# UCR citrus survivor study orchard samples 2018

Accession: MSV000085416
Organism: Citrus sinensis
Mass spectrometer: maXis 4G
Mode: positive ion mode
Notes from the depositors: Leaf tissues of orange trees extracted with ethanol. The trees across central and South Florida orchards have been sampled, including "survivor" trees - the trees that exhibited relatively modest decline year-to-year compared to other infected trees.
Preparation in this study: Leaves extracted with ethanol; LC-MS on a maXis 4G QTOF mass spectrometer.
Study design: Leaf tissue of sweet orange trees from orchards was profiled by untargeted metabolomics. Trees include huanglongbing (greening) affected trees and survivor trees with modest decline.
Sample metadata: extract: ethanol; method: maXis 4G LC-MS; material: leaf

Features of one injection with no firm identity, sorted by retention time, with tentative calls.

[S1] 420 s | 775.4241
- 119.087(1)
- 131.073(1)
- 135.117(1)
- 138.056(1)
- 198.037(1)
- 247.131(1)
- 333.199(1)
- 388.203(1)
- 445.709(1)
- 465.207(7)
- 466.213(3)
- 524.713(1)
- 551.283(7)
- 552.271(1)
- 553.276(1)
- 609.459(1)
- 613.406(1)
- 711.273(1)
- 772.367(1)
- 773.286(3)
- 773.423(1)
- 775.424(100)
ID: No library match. No formula scored well. Fragments with one fitting formula: 135.117 C10H15+.

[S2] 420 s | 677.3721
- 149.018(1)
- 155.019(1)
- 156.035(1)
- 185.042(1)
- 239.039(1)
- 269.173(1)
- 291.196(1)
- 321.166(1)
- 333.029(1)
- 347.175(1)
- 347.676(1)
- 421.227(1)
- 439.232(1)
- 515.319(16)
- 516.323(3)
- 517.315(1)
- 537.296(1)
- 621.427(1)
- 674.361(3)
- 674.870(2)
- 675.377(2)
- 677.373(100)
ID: Tentative composition C31H58NaO14+. A better scan would help confirm this. (p = 0.89).
Peaks: 677.373: C31H58NaO14+ precursor; 515.319: C25H48NaO9+; 439.232: C21H36NaO8+; 321.166: C16H26NaO5+; 185.042: C6H10NaO5+; 155.019: C3H7O7+

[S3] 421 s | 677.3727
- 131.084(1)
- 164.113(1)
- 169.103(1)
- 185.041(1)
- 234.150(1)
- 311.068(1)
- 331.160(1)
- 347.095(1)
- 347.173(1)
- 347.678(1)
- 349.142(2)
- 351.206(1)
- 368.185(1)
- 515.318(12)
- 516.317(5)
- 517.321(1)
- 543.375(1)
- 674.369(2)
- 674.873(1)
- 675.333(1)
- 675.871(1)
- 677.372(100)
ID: Tentative composition C31H58NaO14+. (p = 0.57).
Peaks: 677.372: C31H58NaO14+ precursor; 543.375: C26H55O11+; 515.318: C25H48NaO9+; 347.095: C12H20NaO10+; 331.160: C12H27O10+

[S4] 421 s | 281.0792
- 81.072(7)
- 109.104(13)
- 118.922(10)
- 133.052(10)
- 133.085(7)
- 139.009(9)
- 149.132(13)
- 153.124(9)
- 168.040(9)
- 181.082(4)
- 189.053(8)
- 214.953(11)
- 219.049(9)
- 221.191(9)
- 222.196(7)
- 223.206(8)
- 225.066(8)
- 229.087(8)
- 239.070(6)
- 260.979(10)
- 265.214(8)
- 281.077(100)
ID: Tentative composition C15H14NaO4+. A better scan would help confirm this.

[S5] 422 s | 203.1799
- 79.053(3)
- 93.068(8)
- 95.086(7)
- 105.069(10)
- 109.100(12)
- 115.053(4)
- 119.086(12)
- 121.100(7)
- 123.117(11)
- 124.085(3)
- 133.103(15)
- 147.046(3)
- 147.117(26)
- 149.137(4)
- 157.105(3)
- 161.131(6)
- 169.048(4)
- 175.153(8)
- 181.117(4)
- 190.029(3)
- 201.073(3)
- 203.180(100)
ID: Ion formula C15H23+; adduct and structure open. A better scan would help confirm this.

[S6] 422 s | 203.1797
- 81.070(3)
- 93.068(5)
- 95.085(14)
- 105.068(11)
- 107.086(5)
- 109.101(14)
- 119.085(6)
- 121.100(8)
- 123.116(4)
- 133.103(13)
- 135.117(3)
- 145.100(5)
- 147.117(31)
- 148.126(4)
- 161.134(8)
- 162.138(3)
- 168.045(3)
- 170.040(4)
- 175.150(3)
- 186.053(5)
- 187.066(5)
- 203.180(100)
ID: C15H23+; most likely C15H24O as [M+H-H2O]+. No structure assigned. A better scan would help confirm this. (p = 0.88).
Peaks: 203.180: C15H23+ precursor; 147.117: C11H15+; 135.117: C10H15+; 123.116: C9H15+; 121.100: C9H13+; 119.085: C9H11+; 109.101: C8H13+; 107.086: C8H11+; 95.085: C7H11+; 81.070: C6H9+

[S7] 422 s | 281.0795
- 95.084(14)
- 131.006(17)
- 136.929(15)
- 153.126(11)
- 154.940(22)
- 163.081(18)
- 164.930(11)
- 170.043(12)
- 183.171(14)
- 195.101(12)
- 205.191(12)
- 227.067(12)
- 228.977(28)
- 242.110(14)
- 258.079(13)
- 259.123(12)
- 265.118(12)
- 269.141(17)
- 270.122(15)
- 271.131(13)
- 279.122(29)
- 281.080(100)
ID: Tentative composition C15H14NaO4+. A better scan would help confirm this. Some main peaks are unassigned, so the spectrum may be mixed.

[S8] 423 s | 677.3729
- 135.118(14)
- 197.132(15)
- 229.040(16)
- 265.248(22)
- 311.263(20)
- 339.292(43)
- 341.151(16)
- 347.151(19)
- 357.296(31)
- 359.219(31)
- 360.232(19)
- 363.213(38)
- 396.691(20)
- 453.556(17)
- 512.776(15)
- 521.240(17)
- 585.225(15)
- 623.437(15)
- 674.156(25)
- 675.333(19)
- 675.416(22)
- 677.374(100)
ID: Tentative composition C31H58NaO14+. A better scan would help confirm this.

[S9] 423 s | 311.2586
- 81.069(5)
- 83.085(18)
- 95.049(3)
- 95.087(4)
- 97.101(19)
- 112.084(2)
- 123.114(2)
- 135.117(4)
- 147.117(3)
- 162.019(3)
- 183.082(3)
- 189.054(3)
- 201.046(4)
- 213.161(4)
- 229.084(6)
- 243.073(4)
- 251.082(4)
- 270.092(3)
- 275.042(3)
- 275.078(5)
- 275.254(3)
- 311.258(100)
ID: Ion formula C19H35O3+; adduct and structure open. Possibly formed in the source.

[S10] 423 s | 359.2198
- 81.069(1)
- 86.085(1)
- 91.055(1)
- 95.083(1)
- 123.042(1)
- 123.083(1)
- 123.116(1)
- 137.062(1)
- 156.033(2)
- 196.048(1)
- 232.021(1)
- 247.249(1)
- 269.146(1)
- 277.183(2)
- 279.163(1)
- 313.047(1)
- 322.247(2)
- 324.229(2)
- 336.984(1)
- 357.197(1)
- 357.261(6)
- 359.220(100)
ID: Tentative composition C20H32NaO4+.

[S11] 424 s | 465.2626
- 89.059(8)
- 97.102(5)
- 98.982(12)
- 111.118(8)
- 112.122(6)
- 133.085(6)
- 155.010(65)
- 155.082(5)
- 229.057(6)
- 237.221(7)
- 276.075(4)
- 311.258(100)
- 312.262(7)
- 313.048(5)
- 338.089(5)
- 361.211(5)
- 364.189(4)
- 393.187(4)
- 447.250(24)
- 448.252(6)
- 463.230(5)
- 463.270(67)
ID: Tentatively the lipid LPG 16:1 (C22H43O9P, [M+H-H2O]+). (p = 0.58).
Peaks: 447.250: C22H40O7P+; 311.258: C19H35O3+; 237.221: C16H29O+; 155.010: C3H8O5P+; 133.085: C6H13O3+; 111.118: C8H15+; 89.059: C4H9O2+

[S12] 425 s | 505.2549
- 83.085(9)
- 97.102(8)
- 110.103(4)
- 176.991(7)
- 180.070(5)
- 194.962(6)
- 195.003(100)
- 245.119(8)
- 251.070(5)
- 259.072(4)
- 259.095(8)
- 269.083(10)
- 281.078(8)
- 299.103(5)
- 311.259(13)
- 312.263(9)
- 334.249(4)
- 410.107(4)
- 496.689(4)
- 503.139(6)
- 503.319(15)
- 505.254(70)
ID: Likely the lipid LPG 16:1 (C22H43O9P, [M+Na]+). (p = 0.75).
Peaks: 505.254: C22H43NaO9P+ precursor; 311.259: C19H35O3+; 299.103: C12H21NaO5P+; 281.078: C10H18O7P+; 195.003: C3H9NaO6P+; 97.102: C7H13+; 83.085: C6H11+

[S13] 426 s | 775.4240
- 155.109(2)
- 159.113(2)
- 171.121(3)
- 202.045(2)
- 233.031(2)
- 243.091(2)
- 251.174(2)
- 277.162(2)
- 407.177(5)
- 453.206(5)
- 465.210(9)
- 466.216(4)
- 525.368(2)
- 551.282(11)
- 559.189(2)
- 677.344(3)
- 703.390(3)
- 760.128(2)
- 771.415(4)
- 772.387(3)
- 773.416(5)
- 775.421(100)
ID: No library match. No formula scored well.

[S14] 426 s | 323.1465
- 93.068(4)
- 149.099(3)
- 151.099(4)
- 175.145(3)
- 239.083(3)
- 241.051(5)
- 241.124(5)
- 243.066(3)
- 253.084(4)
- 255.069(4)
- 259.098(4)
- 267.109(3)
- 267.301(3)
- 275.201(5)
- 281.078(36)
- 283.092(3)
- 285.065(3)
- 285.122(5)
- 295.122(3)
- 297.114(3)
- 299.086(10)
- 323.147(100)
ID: Tentative composition C15H24NaO6+. Possibly formed in the source.

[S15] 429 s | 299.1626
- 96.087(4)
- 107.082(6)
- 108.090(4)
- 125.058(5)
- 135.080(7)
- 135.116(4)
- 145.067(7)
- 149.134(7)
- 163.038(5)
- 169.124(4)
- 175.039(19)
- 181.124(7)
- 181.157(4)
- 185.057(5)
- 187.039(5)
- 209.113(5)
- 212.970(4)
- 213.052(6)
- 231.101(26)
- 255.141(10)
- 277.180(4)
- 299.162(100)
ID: Tentative composition C17H24NaO3+. A better scan would help confirm this.

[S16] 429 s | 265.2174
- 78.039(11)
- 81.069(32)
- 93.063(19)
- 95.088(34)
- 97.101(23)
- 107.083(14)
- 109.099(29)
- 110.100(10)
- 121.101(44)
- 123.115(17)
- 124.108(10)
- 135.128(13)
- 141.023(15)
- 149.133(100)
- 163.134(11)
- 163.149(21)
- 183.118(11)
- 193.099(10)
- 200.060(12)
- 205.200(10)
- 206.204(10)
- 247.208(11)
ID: C17H29O2+; most likely C17H28O2 as [M+H]+. No structure assigned. Likely class: Prenol lipids. (p = 0.72).
Peaks: 163.149: C12H19+; 149.133: C11H17+; 121.101: C9H13+; 97.101: C7H13+; 81.069: C6H9+
Chance of each structure for C17H28O2 [M+H]+: 3,7,11-Trimethyl-2,6,10-dodecatrienyl acetate, CC(=O)OCC=C(C)CCC=C(C)CCC=C(C)C: 0.33; other: 0.67

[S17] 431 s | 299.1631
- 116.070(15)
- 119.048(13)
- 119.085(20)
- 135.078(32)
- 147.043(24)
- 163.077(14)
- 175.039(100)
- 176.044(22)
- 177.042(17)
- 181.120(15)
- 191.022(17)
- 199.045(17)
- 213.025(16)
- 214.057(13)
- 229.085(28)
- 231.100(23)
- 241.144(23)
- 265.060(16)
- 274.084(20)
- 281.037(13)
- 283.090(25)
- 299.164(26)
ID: Tentative composition C19H23O3+. A better scan would help confirm this. Some main peaks are unassigned, so the spectrum may be mixed.

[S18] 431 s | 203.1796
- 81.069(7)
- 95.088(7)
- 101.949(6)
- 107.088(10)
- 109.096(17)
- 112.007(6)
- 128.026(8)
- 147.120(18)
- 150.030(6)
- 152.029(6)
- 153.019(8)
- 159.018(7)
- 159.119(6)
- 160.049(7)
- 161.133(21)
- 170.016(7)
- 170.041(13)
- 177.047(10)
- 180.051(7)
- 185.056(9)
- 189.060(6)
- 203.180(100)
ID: Ion formula C15H23+; adduct and structure open. A better scan would help confirm this.

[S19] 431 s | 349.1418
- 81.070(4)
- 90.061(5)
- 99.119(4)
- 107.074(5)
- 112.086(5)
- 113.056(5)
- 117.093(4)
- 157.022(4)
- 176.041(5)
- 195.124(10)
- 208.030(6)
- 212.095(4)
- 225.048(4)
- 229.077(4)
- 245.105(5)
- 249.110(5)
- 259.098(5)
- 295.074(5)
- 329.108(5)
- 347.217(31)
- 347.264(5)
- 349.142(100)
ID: Tentative composition C20H22NaO4+. A better scan would help confirm this.

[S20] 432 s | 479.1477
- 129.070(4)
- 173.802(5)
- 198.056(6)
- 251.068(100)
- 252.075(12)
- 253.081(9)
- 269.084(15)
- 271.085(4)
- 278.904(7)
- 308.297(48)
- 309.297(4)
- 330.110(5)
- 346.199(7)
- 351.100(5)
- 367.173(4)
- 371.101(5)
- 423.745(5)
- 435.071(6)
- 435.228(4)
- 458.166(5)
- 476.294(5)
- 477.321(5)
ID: Ion formula C28H24NaO6+; adduct and structure open. A better scan would help confirm this. (p = 0.95).
Peaks: 252.075: C14H13NaO3+•; 251.068: C14H12NaO3+; 129.070: C10H9+

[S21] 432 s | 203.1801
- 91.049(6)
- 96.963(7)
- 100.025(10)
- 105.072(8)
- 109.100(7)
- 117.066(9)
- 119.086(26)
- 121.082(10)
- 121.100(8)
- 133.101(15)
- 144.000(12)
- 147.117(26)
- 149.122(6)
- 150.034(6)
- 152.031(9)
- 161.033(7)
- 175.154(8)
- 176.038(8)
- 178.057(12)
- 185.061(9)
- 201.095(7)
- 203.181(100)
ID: Ion formula C15H23+; adduct and structure open.

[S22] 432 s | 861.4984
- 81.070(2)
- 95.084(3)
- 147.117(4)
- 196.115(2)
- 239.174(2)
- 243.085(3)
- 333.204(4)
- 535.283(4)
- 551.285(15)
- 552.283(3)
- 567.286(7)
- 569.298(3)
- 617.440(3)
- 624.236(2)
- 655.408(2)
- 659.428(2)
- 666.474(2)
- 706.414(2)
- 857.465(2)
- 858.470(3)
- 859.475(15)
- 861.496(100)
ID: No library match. No formula scored well. Fragments with one fitting formula: 147.117 C11H15+, 81.070 C6H9+.
